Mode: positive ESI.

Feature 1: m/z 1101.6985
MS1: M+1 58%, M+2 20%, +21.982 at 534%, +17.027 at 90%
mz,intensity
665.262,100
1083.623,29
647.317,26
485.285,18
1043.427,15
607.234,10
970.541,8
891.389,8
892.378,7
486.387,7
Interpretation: Tentatively Aureobasidin A, CCC(C)C1NC(=O)C2CCCN2C(=O)C(Cc2ccccc2)N(C)C(=O)C(Cc2ccccc2)NC(=O)C(C(C)C)N(C)C(=O)C(C(C)CC)OC(=O)C(C(C)(C)O)N(C)C(=O)C(CC(C)C)NC(=O)C(C(C)C)N(C)C1=O or a related isomer (C60H92N8O11, [M+H]+). A better scan would help confirm this. Retention time: 49.6 min. CE 35.
Chance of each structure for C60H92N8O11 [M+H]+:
  0.52 Aureobasidin A, CCC(C)C1NC(=O)C2CCCN2C(=O)C(Cc2ccccc2)N(C)C(=O)C(Cc2ccccc2)NC(=O)C(C(C)C)N(C)C(=O)C(C(C)CC)OC(=O)C(C(C)(C)O)N(C)C(=O)C(CC(C)C)NC(=O)C(C(C)C)N(C)C1=O
  0.04 CCC(C)C1OC(=O)C(C(C)(C)O)N(C)C(=O)C(CC(C)C)NC(=O)C(C(C)C)N(C)C(=O)C(CC(C)C)NC(=O)C2CCCN2C(=O)C(Cc2ccccc2)N(C)C(=O)C(Cc2ccccc2)NC(=O)C(C(C)C)N(C)C1=O
  0.44 something else

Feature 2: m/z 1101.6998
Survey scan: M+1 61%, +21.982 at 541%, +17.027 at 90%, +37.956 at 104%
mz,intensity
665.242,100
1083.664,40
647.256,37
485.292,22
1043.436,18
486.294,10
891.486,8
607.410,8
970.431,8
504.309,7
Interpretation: Tentatively Aureobasidin A, CCC(C)C1NC(=O)C2CCCN2C(=O)C(Cc2ccccc2)N(C)C(=O)C(Cc2ccccc2)NC(=O)C(C(C)C)N(C)C(=O)C(C(C)CC)OC(=O)C(C(C)(C)O)N(C)C(=O)C(CC(C)C)NC(=O)C(C(C)C)N(C)C1=O or a related isomer (C60H92N8O11, [M+H]+). Retention time: 49.6 min. CE 35.
Assigned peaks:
  m/z 665.242 C33H37N4O11+
  m/z 891.486 C47H67N6O11+
Chance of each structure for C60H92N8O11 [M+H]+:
  0.56 Aureobasidin A, CCC(C)C1NC(=O)C2CCCN2C(=O)C(Cc2ccccc2)N(C)C(=O)C(Cc2ccccc2)NC(=O)C(C(C)C)N(C)C(=O)C(C(C)CC)OC(=O)C(C(C)(C)O)N(C)C(=O)C(CC(C)C)NC(=O)C(C(C)C)N(C)C1=O
  0.05 CCC(C)C1OC(=O)C(C(C)(C)O)N(C)C(=O)C(CC(C)C)NC(=O)C(C(C)C)N(C)C(=O)C(CC(C)C)NC(=O)C2CCCN2C(=O)C(Cc2ccccc2)N(C)C(=O)C(Cc2ccccc2)NC(=O)C(C(C)C)N(C)C1=O
  0.39 something else

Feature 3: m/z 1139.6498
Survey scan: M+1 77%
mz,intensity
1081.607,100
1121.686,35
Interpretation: Tentatively Aureobasidin A, CCC(C)C1NC(=O)C2CCCN2C(=O)C(Cc2ccccc2)N(C)C(=O)C(Cc2ccccc2)NC(=O)C(C(C)C)N(C)C(=O)C(C(C)CC)OC(=O)C(C(C)(C)O)N(C)C(=O)C(CC(C)C)NC(=O)C(C(C)C)N(C)C1=O or a related isomer (C60H92N8O11, [M+K]+). This ion alone may not settle the call. Retention time: 49.6 min. CE 35.

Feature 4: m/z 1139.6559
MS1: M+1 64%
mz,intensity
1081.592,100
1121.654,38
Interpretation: Tentatively Aureobasidin A, CCC(C)C1NC(=O)C2CCCN2C(=O)C(Cc2ccccc2)N(C)C(=O)C(Cc2ccccc2)NC(=O)C(C(C)C)N(C)C(=O)C(C(C)CC)OC(=O)C(C(C)(C)O)N(C)C(=O)C(CC(C)C)NC(=O)C(C(C)C)N(C)C1=O or a related isomer (C60H92N8O11, [M+K]+). This ion alone may not settle the call. Retention time: 49.7 min. CE 35.
Assigned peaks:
  m/z 1081.592 C58H86KN6O11+ (C2H6N2 lost)

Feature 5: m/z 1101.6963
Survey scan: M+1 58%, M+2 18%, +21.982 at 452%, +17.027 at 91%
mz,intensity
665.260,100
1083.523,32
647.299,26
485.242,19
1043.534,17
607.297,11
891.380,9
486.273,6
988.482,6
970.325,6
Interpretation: Tentatively Aureobasidin A, CCC(C)C1NC(=O)C2CCCN2C(=O)C(Cc2ccccc2)N(C)C(=O)C(Cc2ccccc2)NC(=O)C(C(C)C)N(C)C(=O)C(C(C)CC)OC(=O)C(C(C)(C)O)N(C)C(=O)C(CC(C)C)NC(=O)C(C(C)C)N(C)C1=O or a related isomer (C60H92N8O11, [M+H]+). A better scan would help confirm this. Retention time: 49.6 min. CE 35.
Assigned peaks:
  m/z 665.260 C32H37N6O10+
Chance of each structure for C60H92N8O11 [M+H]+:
  0.52 Aureobasidin A, CCC(C)C1NC(=O)C2CCCN2C(=O)C(Cc2ccccc2)N(C)C(=O)C(Cc2ccccc2)NC(=O)C(C(C)C)N(C)C(=O)C(C(C)CC)OC(=O)C(C(C)(C)O)N(C)C(=O)C(CC(C)C)NC(=O)C(C(C)C)N(C)C1=O
  0.04 CCC(C)C1OC(=O)C(C(C)(C)O)N(C)C(=O)C(CC(C)C)NC(=O)C(C(C)C)N(C)C(=O)C(CC(C)C)NC(=O)C2CCCN2C(=O)C(Cc2ccccc2)N(C)C(=O)C(Cc2ccccc2)NC(=O)C(C(C)C)N(C)C1=O
  0.44 something else

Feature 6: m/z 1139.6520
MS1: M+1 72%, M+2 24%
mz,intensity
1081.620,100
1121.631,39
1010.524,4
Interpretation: Ion formula probably C60H92KN8O11+. This ion alone may not settle the call. Retention time: 49.6 min. CE 35.

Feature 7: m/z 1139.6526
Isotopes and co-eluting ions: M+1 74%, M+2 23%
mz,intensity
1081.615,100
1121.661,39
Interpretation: Likely Aureobasidin A, CCC(C)C1NC(=O)C2CCCN2C(=O)C(Cc2ccccc2)N(C)C(=O)C(Cc2ccccc2)NC(=O)C(C(C)C)N(C)C(=O)C(C(C)CC)OC(=O)C(C(C)(C)O)N(C)C(=O)C(CC(C)C)NC(=O)C(C(C)C)N(C)C1=O or a close isomer (C60H92N8O11, [M+K]+). This ion alone may not settle the call. Retention time: 49.5 min. CE 35.

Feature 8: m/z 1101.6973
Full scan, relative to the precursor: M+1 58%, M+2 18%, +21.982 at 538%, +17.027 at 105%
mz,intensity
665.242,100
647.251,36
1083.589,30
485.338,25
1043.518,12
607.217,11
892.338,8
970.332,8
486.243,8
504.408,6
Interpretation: Tentatively Aureobasidin A, CCC(C)C1NC(=O)C2CCCN2C(=O)C(Cc2ccccc2)N(C)C(=O)C(Cc2ccccc2)NC(=O)C(C(C)C)N(C)C(=O)C(C(C)CC)OC(=O)C(C(C)(C)O)N(C)C(=O)C(CC(C)C)NC(=O)C(C(C)C)N(C)C1=O or a related isomer (C60H92N8O11, [M+H]+). A better scan would help confirm this. Retention time: 49.7 min. CE 35.
Assigned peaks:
  m/z 665.242 C33H37N4O11+
Chance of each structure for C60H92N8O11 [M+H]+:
  0.52 Aureobasidin A, CCC(C)C1NC(=O)C2CCCN2C(=O)C(Cc2ccccc2)N(C)C(=O)C(Cc2ccccc2)NC(=O)C(C(C)C)N(C)C(=O)C(C(C)CC)OC(=O)C(C(C)(C)O)N(C)C(=O)C(CC(C)C)NC(=O)C(C(C)C)N(C)C1=O
  0.04 CCC(C)C1OC(=O)C(C(C)(C)O)N(C)C(=O)C(CC(C)C)NC(=O)C(C(C)C)N(C)C(=O)C(CC(C)C)NC(=O)C2CCCN2C(=O)C(Cc2ccccc2)N(C)C(=O)C(Cc2ccccc2)NC(=O)C(C(C)C)N(C)C1=O
  0.03 CCC(C)C1NC(=O)C2CCCN2C(=O)C(Cc2ccccc2)N(C)C(=O)C(Cc2ccccc2)NC(=O)C(C(C)C)N(C)C(=O)C(C(C)CC)OC(=O)C(C(O)CC)N(C)C(=O)C(CC(C)C)NC(=O)C(C(C)C)N(C)C1=O
  0.41 something else

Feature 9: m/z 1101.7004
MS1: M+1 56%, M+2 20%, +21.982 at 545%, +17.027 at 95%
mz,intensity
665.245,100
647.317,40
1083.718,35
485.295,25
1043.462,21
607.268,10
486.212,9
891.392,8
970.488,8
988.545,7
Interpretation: Tentatively Aureobasidin A, CCC(C)C1NC(=O)C2CCCN2C(=O)C(Cc2ccccc2)N(C)C(=O)C(Cc2ccccc2)NC(=O)C(C(C)C)N(C)C(=O)C(C(C)CC)OC(=O)C(C(C)(C)O)N(C)C(=O)C(CC(C)C)NC(=O)C(C(C)C)N(C)C1=O or a related isomer (C60H92N8O11, [M+H]+). A better scan would help confirm this. Retention time: 49.7 min. CE 35.
Assigned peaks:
  m/z 665.245 C33H37N4O11+
Chance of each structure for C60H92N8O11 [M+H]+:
  0.52 Aureobasidin A, CCC(C)C1NC(=O)C2CCCN2C(=O)C(Cc2ccccc2)N(C)C(=O)C(Cc2ccccc2)NC(=O)C(C(C)C)N(C)C(=O)C(C(C)CC)OC(=O)C(C(C)(C)O)N(C)C(=O)C(CC(C)C)NC(=O)C(C(C)C)N(C)C1=O
  0.04 CCC(C)C1OC(=O)C(C(C)(C)O)N(C)C(=O)C(CC(C)C)NC(=O)C(C(C)C)N(C)C(=O)C(CC(C)C)NC(=O)C2CCCN2C(=O)C(Cc2ccccc2)N(C)C(=O)C(Cc2ccccc2)NC(=O)C(C(C)C)N(C)C1=O
  0.03 CCC(C)C1NC(=O)C2CCCN2C(=O)C(Cc2ccccc2)N(C)C(=O)C(Cc2ccccc2)NC(=O)C(C(C)C)N(C)C(=O)C(C(C)CC)OC(=O)C(C(O)CC)N(C)C(=O)C(CC(C)C)NC(=O)C(C(C)C)N(C)C1=O
  0.41 something else

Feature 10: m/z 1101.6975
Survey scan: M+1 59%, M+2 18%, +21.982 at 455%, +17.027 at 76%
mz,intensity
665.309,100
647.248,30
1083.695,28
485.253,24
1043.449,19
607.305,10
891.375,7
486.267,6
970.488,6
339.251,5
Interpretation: Tentatively Aureobasidin A, CCC(C)C1NC(=O)C2CCCN2C(=O)C(Cc2ccccc2)N(C)C(=O)C(Cc2ccccc2)NC(=O)C(C(C)C)N(C)C(=O)C(C(C)CC)OC(=O)C(C(C)(C)O)N(C)C(=O)C(CC(C)C)NC(=O)C(C(C)C)N(C)C1=O or a related isomer (C60H92N8O11, [M+H]+). A better scan would help confirm this. Retention time: 49.8 min. CE 35.
Assigned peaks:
  m/z 1083.695 C60H91N8O10+ (H2O lost)
Chance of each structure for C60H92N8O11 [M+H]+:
  0.52 Aureobasidin A, CCC(C)C1NC(=O)C2CCCN2C(=O)C(Cc2ccccc2)N(C)C(=O)C(Cc2ccccc2)NC(=O)C(C(C)C)N(C)C(=O)C(C(C)CC)OC(=O)C(C(C)(C)O)N(C)C(=O)C(CC(C)C)NC(=O)C(C(C)C)N(C)C1=O
  0.04 CCC(C)C1OC(=O)C(C(C)(C)O)N(C)C(=O)C(CC(C)C)NC(=O)C(C(C)C)N(C)C(=O)C(CC(C)C)NC(=O)C2CCCN2C(=O)C(Cc2ccccc2)N(C)C(=O)C(Cc2ccccc2)NC(=O)C(C(C)C)N(C)C1=O
  0.03 CCC(C)C1NC(=O)C2CCCN2C(=O)C(Cc2ccccc2)N(C)C(=O)C(Cc2ccccc2)NC(=O)C(C(C)C)N(C)C(=O)C(C(C)CC)OC(=O)C(C(O)CC)N(C)C(=O)C(CC(C)C)NC(=O)C(C(C)C)N(C)C1=O
  0.41 something else

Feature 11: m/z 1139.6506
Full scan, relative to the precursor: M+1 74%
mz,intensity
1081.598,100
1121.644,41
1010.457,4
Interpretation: Tentatively Aureobasidin A, CCC(C)C1NC(=O)C2CCCN2C(=O)C(Cc2ccccc2)N(C)C(=O)C(Cc2ccccc2)NC(=O)C(C(C)C)N(C)C(=O)C(C(C)CC)OC(=O)C(C(C)(C)O)N(C)C(=O)C(CC(C)C)NC(=O)C(C(C)C)N(C)C1=O or a related isomer (C60H92N8O11, [M+K]+). This ion alone may not settle the call. Retention time: 49.7 min. CE 35.
Assigned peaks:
  m/z 1081.598 C58H86KN6O11+ (C2H6N2 lost)
  m/z 1121.644 C60H90KN8O10+ (H2O lost)

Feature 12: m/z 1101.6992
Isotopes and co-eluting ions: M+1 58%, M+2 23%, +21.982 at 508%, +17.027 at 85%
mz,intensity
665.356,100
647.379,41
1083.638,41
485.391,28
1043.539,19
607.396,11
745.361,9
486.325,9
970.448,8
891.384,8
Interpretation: Tentatively Aureobasidin A, CCC(C)C1NC(=O)C2CCCN2C(=O)C(Cc2ccccc2)N(C)C(=O)C(Cc2ccccc2)NC(=O)C(C(C)C)N(C)C(=O)C(C(C)CC)OC(=O)C(C(C)(C)O)N(C)C(=O)C(CC(C)C)NC(=O)C(C(C)C)N(C)C1=O or a related isomer (C60H92N8O11, [M+H]+). A better scan would help confirm this. Retention time: 49.5 min. CE 35.
Chance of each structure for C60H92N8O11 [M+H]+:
  0.52 Aureobasidin A, CCC(C)C1NC(=O)C2CCCN2C(=O)C(Cc2ccccc2)N(C)C(=O)C(Cc2ccccc2)NC(=O)C(C(C)C)N(C)C(=O)C(C(C)CC)OC(=O)C(C(C)(C)O)N(C)C(=O)C(CC(C)C)NC(=O)C(C(C)C)N(C)C1=O
  0.04 CCC(C)C1OC(=O)C(C(C)(C)O)N(C)C(=O)C(CC(C)C)NC(=O)C(C(C)C)N(C)C(=O)C(CC(C)C)NC(=O)C2CCCN2C(=O)C(Cc2ccccc2)N(C)C(=O)C(Cc2ccccc2)NC(=O)C(C(C)C)N(C)C1=O
  0.44 something else

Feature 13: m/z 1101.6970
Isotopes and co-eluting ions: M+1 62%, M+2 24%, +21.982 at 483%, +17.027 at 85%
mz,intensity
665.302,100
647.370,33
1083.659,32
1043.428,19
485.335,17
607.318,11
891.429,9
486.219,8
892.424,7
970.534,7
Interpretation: Tentatively Aureobasidin A, CCC(C)C1NC(=O)C2CCCN2C(=O)C(Cc2ccccc2)N(C)C(=O)C(Cc2ccccc2)NC(=O)C(C(C)C)N(C)C(=O)C(C(C)CC)OC(=O)C(C(C)(C)O)N(C)C(=O)C(CC(C)C)NC(=O)C(C(C)C)N(C)C1=O or a related isomer (C60H92N8O11, [M+H]+). A better scan would help confirm this. Retention time: 49.6 min. CE 35.
Chance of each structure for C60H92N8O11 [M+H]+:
  0.52 Aureobasidin A, CCC(C)C1NC(=O)C2CCCN2C(=O)C(Cc2ccccc2)N(C)C(=O)C(Cc2ccccc2)NC(=O)C(C(C)C)N(C)C(=O)C(C(C)CC)OC(=O)C(C(C)(C)O)N(C)C(=O)C(CC(C)C)NC(=O)C(C(C)C)N(C)C1=O
  0.04 CCC(C)C1OC(=O)C(C(C)(C)O)N(C)C(=O)C(CC(C)C)NC(=O)C(C(C)C)N(C)C(=O)C(CC(C)C)NC(=O)C2CCCN2C(=O)C(Cc2ccccc2)N(C)C(=O)C(Cc2ccccc2)NC(=O)C(C(C)C)N(C)C1=O
  0.44 something else

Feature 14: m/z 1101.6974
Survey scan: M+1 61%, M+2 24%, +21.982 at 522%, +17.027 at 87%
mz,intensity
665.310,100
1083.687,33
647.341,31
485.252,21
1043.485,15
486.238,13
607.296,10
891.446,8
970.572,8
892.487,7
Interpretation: Tentatively Aureobasidin A, CCC(C)C1NC(=O)C2CCCN2C(=O)C(Cc2ccccc2)N(C)C(=O)C(Cc2ccccc2)NC(=O)C(C(C)C)N(C)C(=O)C(C(C)CC)OC(=O)C(C(C)(C)O)N(C)C(=O)C(CC(C)C)NC(=O)C(C(C)C)N(C)C1=O or a related isomer (C60H92N8O11, [M+H]+). A better scan would help confirm this. Retention time: 49.7 min. CE 35.
Assigned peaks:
  m/z 892.487 C46H66N7O11+
  m/z 1083.687 C60H91N8O10+ (H2O lost)
Chance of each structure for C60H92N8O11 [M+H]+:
  0.52 Aureobasidin A, CCC(C)C1NC(=O)C2CCCN2C(=O)C(Cc2ccccc2)N(C)C(=O)C(Cc2ccccc2)NC(=O)C(C(C)C)N(C)C(=O)C(C(C)CC)OC(=O)C(C(C)(C)O)N(C)C(=O)C(CC(C)C)NC(=O)C(C(C)C)N(C)C1=O
  0.04 CCC(C)C1OC(=O)C(C(C)(C)O)N(C)C(=O)C(CC(C)C)NC(=O)C(C(C)C)N(C)C(=O)C(CC(C)C)NC(=O)C2CCCN2C(=O)C(Cc2ccccc2)N(C)C(=O)C(Cc2ccccc2)NC(=O)C(C(C)C)N(C)C1=O
  0.44 something else

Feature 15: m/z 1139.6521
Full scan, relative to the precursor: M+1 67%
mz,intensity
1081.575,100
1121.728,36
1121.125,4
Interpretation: Tentatively Aureobasidin A, CCC(C)C1NC(=O)C2CCCN2C(=O)C(Cc2ccccc2)N(C)C(=O)C(Cc2ccccc2)NC(=O)C(C(C)C)N(C)C(=O)C(C(C)CC)OC(=O)C(C(C)(C)O)N(C)C(=O)C(CC(C)C)NC(=O)C(C(C)C)N(C)C1=O or a related isomer (C60H92N8O11, [M+K]+). This ion alone may not settle the call. Retention time: 49.6 min. CE 35.
Assigned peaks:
  m/z 1081.575 C56H82KN8O11+ (C4H10 lost)

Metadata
Source given for the study: Brassica oleracea var. capitata
Instrument: LTQ-FT (Thermo Fisher Scientific)
This injection: cultivar: YR Tenkuu; organism: Brassica oleracea var. capitata; tissue: leaf
Study: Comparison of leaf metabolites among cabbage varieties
